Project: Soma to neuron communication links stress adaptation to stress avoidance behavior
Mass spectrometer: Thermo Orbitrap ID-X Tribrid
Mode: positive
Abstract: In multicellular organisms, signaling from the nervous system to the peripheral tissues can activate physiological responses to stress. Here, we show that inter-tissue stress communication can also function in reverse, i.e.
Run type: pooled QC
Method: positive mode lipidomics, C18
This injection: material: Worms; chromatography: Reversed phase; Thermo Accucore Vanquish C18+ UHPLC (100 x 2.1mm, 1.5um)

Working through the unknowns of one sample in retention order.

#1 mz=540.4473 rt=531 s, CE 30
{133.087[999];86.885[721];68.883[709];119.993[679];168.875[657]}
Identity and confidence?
Ion formula probably C28H62NO8+. A better scan would help confirm this. Much of the strong signal is not assigned to this ion.

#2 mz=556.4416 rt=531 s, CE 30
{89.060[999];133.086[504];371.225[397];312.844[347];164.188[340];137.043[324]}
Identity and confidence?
C28H62NO9+; most likely C28H58O9 as [M+NH4]+. No structure assigned. A better scan would help confirm this.
Structure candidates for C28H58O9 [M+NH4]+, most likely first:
- Octaethylene glycol monododecyl ether, CCCCCCCCCCCCOCCOCCOCCOCCOCCOCCOCCOCCO (0.27)
- CCCCCCOCCOCCOCCOCCOCCOCCOCCOCCOCCCCCC (0.04)
- CCCCCCCOCCOCCOCCOCCOCCOCCOCCOCCOCCCCC (0.04)
- not listed (0.65)

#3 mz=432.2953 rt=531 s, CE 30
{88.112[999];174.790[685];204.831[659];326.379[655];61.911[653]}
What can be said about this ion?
Ion formula probably C22H42NO7+. A better scan would help confirm this. Much of the strong signal is not assigned to this ion.

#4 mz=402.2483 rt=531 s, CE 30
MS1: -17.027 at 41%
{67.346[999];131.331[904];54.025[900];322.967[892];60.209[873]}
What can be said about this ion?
Ion formula probably C20H36NO7+. A better scan would help confirm this. Much of the strong signal is not assigned to this ion.

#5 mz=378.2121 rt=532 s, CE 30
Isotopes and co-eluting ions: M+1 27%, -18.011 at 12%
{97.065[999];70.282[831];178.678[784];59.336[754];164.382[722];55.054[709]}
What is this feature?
Ion formula probably C17H32NO8+. A better scan would help confirm this. Much of the strong signal is not assigned to this ion.

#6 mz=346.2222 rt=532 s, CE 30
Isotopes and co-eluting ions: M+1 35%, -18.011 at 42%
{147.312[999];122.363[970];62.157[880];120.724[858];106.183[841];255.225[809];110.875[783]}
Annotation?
Ion formula probably C17H32NO6+. A better scan would help confirm this. Much of the strong signal is not assigned to this ion.

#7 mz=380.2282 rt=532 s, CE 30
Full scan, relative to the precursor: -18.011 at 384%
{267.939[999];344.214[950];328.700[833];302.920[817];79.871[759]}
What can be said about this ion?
Ion formula probably C17H34NO8+. Another ion of the same compound would help confirm this. Much of the strong signal is not assigned to this ion.

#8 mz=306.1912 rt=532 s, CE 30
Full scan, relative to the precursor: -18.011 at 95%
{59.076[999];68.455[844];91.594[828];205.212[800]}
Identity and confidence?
Ion formula probably C14H28NO6+. A better scan would help confirm this. Much of the strong signal is not assigned to this ion.

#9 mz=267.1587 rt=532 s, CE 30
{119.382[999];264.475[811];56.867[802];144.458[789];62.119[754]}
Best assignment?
Ion formula probably C15H23O4+. A better scan would help confirm this. Much of the strong signal is not assigned to this ion. The spectrum may be mixed.

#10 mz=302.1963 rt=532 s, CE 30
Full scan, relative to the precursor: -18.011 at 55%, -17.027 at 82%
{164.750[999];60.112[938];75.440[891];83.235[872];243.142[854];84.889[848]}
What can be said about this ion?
Ion formula probably C15H28NO5+. A better scan would help confirm this. Much of the strong signal is not assigned to this ion.

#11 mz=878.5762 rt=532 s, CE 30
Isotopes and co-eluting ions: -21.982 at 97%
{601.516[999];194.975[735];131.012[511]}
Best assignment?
A weak lead: PI 36:3, C45H81O13P, [M+NH4]+. A better scan would help confirm this.

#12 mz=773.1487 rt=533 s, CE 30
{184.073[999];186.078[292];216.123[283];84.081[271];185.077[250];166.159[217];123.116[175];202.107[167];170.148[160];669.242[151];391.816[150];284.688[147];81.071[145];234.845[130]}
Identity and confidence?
By mass alone: 123.116 C9H15+, 84.081 C5H10N+. The spectrum may be mixed.

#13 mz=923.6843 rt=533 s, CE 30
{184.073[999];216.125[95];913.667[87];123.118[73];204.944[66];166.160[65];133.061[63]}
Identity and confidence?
A weak lead: PC 44:6;O, C52H92NO9P, [M+NH4]+. A better scan would help confirm this.

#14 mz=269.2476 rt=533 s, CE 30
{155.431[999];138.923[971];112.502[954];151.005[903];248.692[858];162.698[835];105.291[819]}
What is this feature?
Ion formula C17H33O2+; adduct and structure open. A better scan would help confirm this. Much of the strong signal is not assigned to this ion. The spectrum may be mixed.

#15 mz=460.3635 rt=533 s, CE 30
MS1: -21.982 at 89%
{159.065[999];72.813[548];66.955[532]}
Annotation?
Ion formula C25H50NO6+; adduct and structure open. A better scan would help confirm this. Much of the strong signal is not assigned to this ion.

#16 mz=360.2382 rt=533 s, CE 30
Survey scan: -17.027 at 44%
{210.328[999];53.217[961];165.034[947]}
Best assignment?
Ion formula probably C18H34NO6+. A better scan would help confirm this. Much of the strong signal is not assigned to this ion.

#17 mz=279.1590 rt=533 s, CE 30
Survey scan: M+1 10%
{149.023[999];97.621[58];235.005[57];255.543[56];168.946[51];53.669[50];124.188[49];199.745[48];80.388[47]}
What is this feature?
Ion formula probably C16H23O4+.
Structure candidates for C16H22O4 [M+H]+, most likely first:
- Dibutyl phthalate, CCCCOC(=O)c1ccccc1C(=O)OCCCC (0.26)
- Diisobutyl phthalate, CC(C)COC(=O)c1ccccc1C(=O)OCC(C)C (0.06)
- Octyl hydrogen phthalate, CCCCCCCCOC(=O)c1ccccc1C(=O)O (0.04)
- not listed (0.64)

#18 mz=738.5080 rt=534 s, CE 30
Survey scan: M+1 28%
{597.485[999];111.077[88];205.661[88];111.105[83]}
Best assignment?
Ion formula C41H73NO8P+; adduct and structure open. A better scan would help confirm this.

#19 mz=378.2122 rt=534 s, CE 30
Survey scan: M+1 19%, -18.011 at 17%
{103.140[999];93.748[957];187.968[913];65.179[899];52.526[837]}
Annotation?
Ion formula probably C17H32NO8+. A better scan would help confirm this. Much of the strong signal is not assigned to this ion.
